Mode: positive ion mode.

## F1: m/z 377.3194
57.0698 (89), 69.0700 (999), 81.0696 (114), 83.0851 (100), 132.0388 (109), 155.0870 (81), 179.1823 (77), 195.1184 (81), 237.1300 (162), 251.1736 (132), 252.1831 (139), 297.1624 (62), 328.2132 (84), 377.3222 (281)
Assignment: Best ion formula, uncertain: C28H41+. Eluted at 1266 s.
Assigned peaks: m/z 377.3222 precursor; m/z 83.0851 C6H11+; m/z 81.0696 C6H9+; m/z 69.0700 C5H9+; m/z 57.0698 C4H9+

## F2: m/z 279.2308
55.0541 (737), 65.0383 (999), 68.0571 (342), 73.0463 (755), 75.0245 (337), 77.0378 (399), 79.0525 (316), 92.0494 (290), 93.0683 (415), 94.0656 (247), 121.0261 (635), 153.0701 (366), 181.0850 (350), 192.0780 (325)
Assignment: Best ion formula, uncertain: C18H31O2+. Much of the strong signal is not assigned to this ion. Eluted at 1263 s.

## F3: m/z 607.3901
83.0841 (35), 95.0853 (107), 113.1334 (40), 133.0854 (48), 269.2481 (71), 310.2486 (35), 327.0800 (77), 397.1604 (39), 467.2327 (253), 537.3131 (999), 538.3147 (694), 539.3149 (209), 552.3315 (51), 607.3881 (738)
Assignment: Best ion formula, uncertain: C38H56O4P+. Eluted at 1265 s.
Assigned peaks: m/z 607.3881 precursor; m/z 537.3131 C33H46O4P+ loss of C5H10; m/z 467.2327 C28H36O4P+; m/z 95.0853 C7H11+

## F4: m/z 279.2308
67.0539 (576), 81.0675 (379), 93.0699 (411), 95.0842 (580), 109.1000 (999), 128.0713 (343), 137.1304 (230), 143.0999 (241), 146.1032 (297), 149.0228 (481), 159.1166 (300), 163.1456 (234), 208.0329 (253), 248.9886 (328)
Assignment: Ion C18H31O2+, likely [M+H]+ of C18H30O2; structure open. Eluted at 1263 s.

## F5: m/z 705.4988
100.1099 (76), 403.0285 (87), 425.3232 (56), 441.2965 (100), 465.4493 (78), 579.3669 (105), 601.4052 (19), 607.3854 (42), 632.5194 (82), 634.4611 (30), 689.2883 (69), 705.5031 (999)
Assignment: Best ion formula, uncertain: C45H70O4P+. This scan alone may not settle the call. Eluted at 1267 s.

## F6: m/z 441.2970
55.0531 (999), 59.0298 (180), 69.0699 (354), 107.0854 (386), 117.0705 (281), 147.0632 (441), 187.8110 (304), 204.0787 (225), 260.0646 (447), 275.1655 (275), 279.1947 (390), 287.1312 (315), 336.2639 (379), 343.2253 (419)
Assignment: Ion formula C26H42NaO4+; adduct and structure open. Another ion of the same compound would help confirm this. Eluted at 1261 s.

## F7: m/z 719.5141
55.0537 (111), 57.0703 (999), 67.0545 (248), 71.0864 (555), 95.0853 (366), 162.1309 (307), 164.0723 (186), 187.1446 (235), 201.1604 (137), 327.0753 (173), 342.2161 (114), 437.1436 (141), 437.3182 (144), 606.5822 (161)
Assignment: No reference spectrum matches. No formula scored well. Small ions: 95.0853 C7H11+, 71.0864 C5H11+, 67.0545 C5H7+, 57.0703 C4H9+, 55.0537 C4H7+. Eluted at 1262 s.

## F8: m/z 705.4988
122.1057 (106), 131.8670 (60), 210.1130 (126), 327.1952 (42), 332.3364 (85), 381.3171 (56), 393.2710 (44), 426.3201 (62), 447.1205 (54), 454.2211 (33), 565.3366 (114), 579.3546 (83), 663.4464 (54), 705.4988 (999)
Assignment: Best ion formula, uncertain: C45H70O4P+. This scan alone may not settle the call. Eluted at 1261 s.

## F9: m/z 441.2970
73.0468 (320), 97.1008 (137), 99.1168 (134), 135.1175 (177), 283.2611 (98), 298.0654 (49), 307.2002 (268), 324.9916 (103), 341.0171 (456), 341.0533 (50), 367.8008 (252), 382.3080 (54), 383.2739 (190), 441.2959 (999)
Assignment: Best ion formula, uncertain: C26H42NaO4+. This scan alone may not settle the call. Eluted at 1261 s.

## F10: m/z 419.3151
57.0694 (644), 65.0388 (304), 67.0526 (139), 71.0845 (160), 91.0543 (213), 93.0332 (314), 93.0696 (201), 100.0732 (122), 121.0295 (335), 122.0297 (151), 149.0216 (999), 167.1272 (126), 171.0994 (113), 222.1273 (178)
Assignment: Ion formula C26H43O4+; adduct and structure open. This scan alone may not settle the call. Eluted at 1264 s.

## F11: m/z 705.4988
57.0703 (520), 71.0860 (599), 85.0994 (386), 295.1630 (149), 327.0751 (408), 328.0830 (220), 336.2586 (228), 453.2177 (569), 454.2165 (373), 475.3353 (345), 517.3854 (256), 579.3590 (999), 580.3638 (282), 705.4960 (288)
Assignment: Best ion formula, uncertain: C45H70O4P+. Eluted at 1263 s.
Possible structures for C45H69O4P [M+H]+ (probability): tris(2-nonylphenyl) phosphate, CCCCCCCCCc1ccccc1OP(=O)(Oc1ccccc1CCCCCCCCC)Oc1ccccc1CCCCCCCCC 17%; tris(4-nonylphenyl) phosphate, CCCCCCCCCc1ccc(OP(=O)(Oc2ccc(CCCCCCCCC)cc2)Oc2ccc(CCCCCCCCC)cc2)cc1 6%; (3-nonylphenyl) bis(4-nonylphenyl) phosphate, CCCCCCCCCc1ccc(OP(=O)(Oc2ccc(CCCCCCCCC)cc2)Oc2cccc(CCCCCCCCC)c2)cc1 5%; not listed 72%
Assigned peaks: m/z 705.4960 precursor; m/z 579.3590 C36H52O4P+; m/z 475.3353 C29H48O3P+; m/z 453.2177 C27H34O4P+; m/z 71.0860 C5H11+; m/z 57.0703 C4H9+

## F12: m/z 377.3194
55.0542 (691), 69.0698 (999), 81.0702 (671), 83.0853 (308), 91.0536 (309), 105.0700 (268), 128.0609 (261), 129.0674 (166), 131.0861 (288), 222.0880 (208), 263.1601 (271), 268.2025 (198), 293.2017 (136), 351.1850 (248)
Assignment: Ion formula C28H41+; adduct and structure open. Class: Steroids and steroid derivatives. This scan alone may not settle the call. Eluted at 1267 s.
Assigned peaks: m/z 131.0861 C10H11+; m/z 128.0609 C10H8+•; m/z 105.0700 C8H9+; m/z 91.0536 C7H7+; m/z 83.0853 C6H11+; m/z 81.0702 C6H9+; m/z 69.0698 C5H9+; m/z 55.0542 C4H7+

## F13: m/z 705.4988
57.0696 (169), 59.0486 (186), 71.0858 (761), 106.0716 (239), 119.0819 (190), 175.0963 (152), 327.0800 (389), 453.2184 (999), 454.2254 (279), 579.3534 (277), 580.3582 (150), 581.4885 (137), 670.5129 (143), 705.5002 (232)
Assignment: Best ion formula, uncertain: C45H70O4P+. Eluted at 1260 s.
Possible structures for C45H69O4P [M+H]+ (probability): tris(4-nonylphenyl) phosphate, CCCCCCCCCc1ccc(OP(=O)(Oc2ccc(CCCCCCCCC)cc2)Oc2ccc(CCCCCCCCC)cc2)cc1 9%; tris(2-nonylphenyl) phosphate, CCCCCCCCCc1ccccc1OP(=O)(Oc1ccccc1CCCCCCCCC)Oc1ccccc1CCCCCCCCC 8%; tris[2-(7-methyloctyl)phenyl] phosphate, CC(C)CCCCCCc1ccccc1OP(=O)(Oc1ccccc1CCCCCCC(C)C)Oc1ccccc1CCCCCCC(C)C 4%; not listed 79%
Assigned peaks: m/z 705.5002 precursor; m/z 454.2254 C27H35O4P+•; m/z 453.2184 C27H34O4P+; m/z 71.0858 C5H11+; m/z 59.0486 C3H7O+; m/z 57.0696 C4H9+

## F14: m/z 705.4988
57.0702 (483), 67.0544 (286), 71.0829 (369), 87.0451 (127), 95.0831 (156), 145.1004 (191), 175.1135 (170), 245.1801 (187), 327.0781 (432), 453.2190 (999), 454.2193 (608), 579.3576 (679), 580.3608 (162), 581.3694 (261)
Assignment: Best ion formula, uncertain: C45H70O4P+. Eluted at 1261 s.
Possible structures for C45H69O4P [M+H]+ (probability): tris(2-nonylphenyl) phosphate, CCCCCCCCCc1ccccc1OP(=O)(Oc1ccccc1CCCCCCCCC)Oc1ccccc1CCCCCCCCC 23%; (3-nonylphenyl) bis(4-nonylphenyl) phosphate, CCCCCCCCCc1ccc(OP(=O)(Oc2ccc(CCCCCCCCC)cc2)Oc2cccc(CCCCCCCCC)c2)cc1 5%; tris(4-nonylphenyl) phosphate, CCCCCCCCCc1ccc(OP(=O)(Oc2ccc(CCCCCCCCC)cc2)Oc2ccc(CCCCCCCCC)cc2)cc1 4%; not listed 68%
Assigned peaks: m/z 579.3576 C36H52O4P+; m/z 453.2190 C27H34O4P+; m/z 145.1004 C11H13+; m/z 67.0544 C5H7+; m/z 57.0702 C4H9+

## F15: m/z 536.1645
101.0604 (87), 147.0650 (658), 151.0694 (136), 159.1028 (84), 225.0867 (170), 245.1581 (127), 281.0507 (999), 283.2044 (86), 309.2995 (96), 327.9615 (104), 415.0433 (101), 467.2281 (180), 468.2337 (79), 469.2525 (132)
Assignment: Reads as siloxane background ion. This scan alone may not settle the call. Eluted at 1260 s.

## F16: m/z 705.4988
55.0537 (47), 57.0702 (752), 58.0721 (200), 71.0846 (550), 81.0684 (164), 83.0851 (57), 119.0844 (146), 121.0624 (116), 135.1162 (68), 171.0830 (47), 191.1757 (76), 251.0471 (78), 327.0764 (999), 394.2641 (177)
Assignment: Best ion formula, uncertain: C45H70O4P+. This scan alone may not settle the call. Eluted at 1263 s.
Possible structures for C45H69O4P [M+H]+ (probability): tris(2-nonylphenyl) phosphate, CCCCCCCCCc1ccccc1OP(=O)(Oc1ccccc1CCCCCCCCC)Oc1ccccc1CCCCCCCCC 9%; tris(4-nonylphenyl) phosphate, CCCCCCCCCc1ccc(OP(=O)(Oc2ccc(CCCCCCCCC)cc2)Oc2ccc(CCCCCCCCC)cc2)cc1 3%; (3-nonylphenyl) bis(4-nonylphenyl) phosphate, CCCCCCCCCc1ccc(OP(=O)(Oc2ccc(CCCCCCCCC)cc2)Oc2cccc(CCCCCCCCC)c2)cc1 3%; not listed 85%
Assigned peaks: m/z 327.0764 C18H16O4P+; m/z 251.0471 C12H12O4P+; m/z 135.1162 C10H15+; m/z 119.0844 C9H11+; m/z 83.0851 C6H11+; m/z 71.0846 C5H11+; m/z 57.0702 C4H9+; m/z 55.0537 C4H7+

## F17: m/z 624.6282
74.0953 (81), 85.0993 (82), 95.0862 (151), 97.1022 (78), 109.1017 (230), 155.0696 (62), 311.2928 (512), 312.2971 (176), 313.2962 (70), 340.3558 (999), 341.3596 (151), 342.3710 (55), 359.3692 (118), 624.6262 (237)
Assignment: Tentatively 2-[2-hydroxyethyl(octadecyl)amino]ethyl octadecanoate, CCCCCCCCCCCCCCCCCCN(CCO)CCOC(=O)CCCCCCCCCCCCCCCCC or a related isomer (C40H81NO3, [M+H]+). Class: Fatty Acyls. Eluted at 1263 s.
Possible structures for C40H81NO3 [M+H]+ (probability): 2-[2-hydroxyethyl(octadecyl)amino]ethyl octadecanoate, CCCCCCCCCCCCCCCCCCN(CCO)CCOC(=O)CCCCCCCCCCCCCCCCC 66%; not listed 34%
Assigned peaks: m/z 624.6262 precursor; m/z 342.3710 C22H48NO+; m/z 340.3558 C22H46NO+; m/z 311.2928 C20H39O2+; m/z 109.1017 C8H13+; m/z 95.0862 C7H11+; m/z 74.0953 C4H12N+

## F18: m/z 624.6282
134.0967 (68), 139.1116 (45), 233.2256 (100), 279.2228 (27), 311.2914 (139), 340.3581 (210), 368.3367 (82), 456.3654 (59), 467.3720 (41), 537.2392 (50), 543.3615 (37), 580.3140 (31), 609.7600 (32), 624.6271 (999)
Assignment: Best ion formula, uncertain: C40H82NO3+. Eluted at 1267 s.

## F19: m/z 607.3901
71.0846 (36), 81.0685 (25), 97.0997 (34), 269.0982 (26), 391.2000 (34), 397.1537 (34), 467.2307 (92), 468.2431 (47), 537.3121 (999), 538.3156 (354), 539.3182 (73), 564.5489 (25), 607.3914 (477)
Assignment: Ion C38H56O4P+, likely [M+H]+ of C38H55O4P; structure open. This scan alone may not settle the call. Eluted at 1266 s.
Possible structures for C38H55O4P [M+H]+ (probability): CCC(C)(C)c1ccc(OP(=O)(Oc2ccccc2)Oc2ccc(C(C)(C)CC)cc2C(C)(C)CC)c(C(C)(C)CC)c1 (in silico) 10%; CCC(C)(C)c1ccc(OP(=O)(Oc2ccc(C(C)(C)CC)cc2)Oc2ccc(C(C)(C)CC)cc2C(C)(C)CC)cc1 (in silico) 4%; not listed 86%
Assigned peaks: m/z 607.3914 precursor; m/z 537.3121 C33H46O4P+ loss of C5H10

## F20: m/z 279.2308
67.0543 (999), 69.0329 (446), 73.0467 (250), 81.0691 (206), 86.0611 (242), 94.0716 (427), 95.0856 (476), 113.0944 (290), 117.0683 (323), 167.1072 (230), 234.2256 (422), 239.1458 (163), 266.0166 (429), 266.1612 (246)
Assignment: Best ion formula, uncertain: C18H31O2+. Much of the strong signal is not assigned to this ion. Eluted at 1261 s.

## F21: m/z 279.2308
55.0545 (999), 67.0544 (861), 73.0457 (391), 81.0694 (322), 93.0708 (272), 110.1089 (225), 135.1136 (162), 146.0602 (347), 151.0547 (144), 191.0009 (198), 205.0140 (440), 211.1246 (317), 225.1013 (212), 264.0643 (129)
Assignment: Best ion formula, uncertain: C18H31O2+. Eluted at 1261 s.

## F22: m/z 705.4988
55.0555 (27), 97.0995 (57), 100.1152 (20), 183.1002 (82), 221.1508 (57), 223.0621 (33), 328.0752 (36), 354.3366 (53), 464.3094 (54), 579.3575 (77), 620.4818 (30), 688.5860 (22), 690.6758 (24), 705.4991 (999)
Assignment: Best ion formula, uncertain: C45H70O4P+. This scan alone may not settle the call. Eluted at 1263 s.

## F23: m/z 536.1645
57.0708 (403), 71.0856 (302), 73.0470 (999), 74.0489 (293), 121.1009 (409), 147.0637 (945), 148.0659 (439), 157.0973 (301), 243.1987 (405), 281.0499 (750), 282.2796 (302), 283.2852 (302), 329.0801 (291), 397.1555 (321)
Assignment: Reads as siloxane background ion. This scan alone may not settle the call. Eluted at 1260 s.

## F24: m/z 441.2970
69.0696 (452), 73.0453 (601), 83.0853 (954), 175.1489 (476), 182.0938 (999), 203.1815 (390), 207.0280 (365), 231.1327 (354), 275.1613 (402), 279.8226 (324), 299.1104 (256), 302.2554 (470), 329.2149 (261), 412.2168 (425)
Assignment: Best ion formula, uncertain: C26H42NaO4+. This scan alone may not settle the call. Eluted at 1261 s.

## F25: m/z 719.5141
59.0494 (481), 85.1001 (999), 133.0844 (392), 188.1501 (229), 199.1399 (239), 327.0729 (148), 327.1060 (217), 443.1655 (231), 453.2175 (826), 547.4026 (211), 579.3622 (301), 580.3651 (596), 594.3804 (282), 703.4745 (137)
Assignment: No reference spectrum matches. No formula scored well. Small ions: 85.1001 C6H13+, 59.0494 C3H7O+. Eluted at 1262 s.

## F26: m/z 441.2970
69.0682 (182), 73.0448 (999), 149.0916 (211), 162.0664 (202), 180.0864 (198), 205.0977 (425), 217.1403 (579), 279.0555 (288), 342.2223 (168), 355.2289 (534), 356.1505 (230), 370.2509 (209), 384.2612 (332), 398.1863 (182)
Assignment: Ion formula C26H42NaO4+; adduct and structure open. Another ion of the same compound would help confirm this. Much of the strong signal is not assigned to this ion. Eluted at 1264 s.

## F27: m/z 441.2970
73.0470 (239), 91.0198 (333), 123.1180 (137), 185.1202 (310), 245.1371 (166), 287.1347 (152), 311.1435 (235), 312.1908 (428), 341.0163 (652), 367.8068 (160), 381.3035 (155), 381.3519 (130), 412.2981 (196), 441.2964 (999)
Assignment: Ion formula C26H42NaO4+; adduct and structure open. Another ion of the same compound would help confirm this. Much of the strong signal is not assigned to this ion. Eluted at 1263 s.

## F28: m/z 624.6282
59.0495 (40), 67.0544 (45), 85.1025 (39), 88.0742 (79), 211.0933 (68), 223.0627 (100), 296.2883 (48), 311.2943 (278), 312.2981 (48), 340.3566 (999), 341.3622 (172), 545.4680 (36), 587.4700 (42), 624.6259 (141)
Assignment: Tentatively 2-[2-hydroxyethyl(octadecyl)amino]ethyl octadecanoate, CCCCCCCCCCCCCCCCCCN(CCO)CCOC(=O)CCCCCCCCCCCCCCCCC or a related isomer (C40H81NO3, [M+H]+). Class: Fatty Acyls. Eluted at 1264 s.
Possible structures for C40H81NO3 [M+H]+ (probability): 2-[2-hydroxyethyl(octadecyl)amino]ethyl octadecanoate, CCCCCCCCCCCCCCCCCCN(CCO)CCOC(=O)CCCCCCCCCCCCCCCCC 68%; not listed 32%
Assigned peaks: m/z 624.6259 precursor; m/z 340.3566 C22H46NO+; m/z 311.2943 C20H39O2+; m/z 67.0544 C5H7+

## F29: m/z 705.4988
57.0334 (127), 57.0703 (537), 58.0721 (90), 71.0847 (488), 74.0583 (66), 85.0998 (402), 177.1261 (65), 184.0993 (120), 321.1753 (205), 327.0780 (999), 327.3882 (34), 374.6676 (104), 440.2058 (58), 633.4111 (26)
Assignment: Best ion formula, uncertain: C45H70O4P+. This scan alone may not settle the call. Eluted at 1261 s.
Possible structures for C45H69O4P [M+H]+ (probability): tris(2-nonylphenyl) phosphate, CCCCCCCCCc1ccccc1OP(=O)(Oc1ccccc1CCCCCCCCC)Oc1ccccc1CCCCCCCCC 9%; tris(4-nonylphenyl) phosphate, CCCCCCCCCc1ccc(OP(=O)(Oc2ccc(CCCCCCCCC)cc2)Oc2ccc(CCCCCCCCC)cc2)cc1 3%; (3-nonylphenyl) bis(4-nonylphenyl) phosphate, CCCCCCCCCc1ccc(OP(=O)(Oc2ccc(CCCCCCCCC)cc2)Oc2cccc(CCCCCCCCC)c2)cc1 3%; not listed 85%
Assigned peaks: m/z 177.1261 C12H17O+; m/z 71.0847 C5H11+; m/z 57.0703 C4H9+; m/z 57.0334 C3H5O+

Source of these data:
Listed for the study as a whole: Tolypocladium inflatum, Tolypocladium geodes, Tolypocladium cylindrosporum, Tolypocladium tundrense
Mass spectrometer: 6545 Q-TOF LC/MS
Preparation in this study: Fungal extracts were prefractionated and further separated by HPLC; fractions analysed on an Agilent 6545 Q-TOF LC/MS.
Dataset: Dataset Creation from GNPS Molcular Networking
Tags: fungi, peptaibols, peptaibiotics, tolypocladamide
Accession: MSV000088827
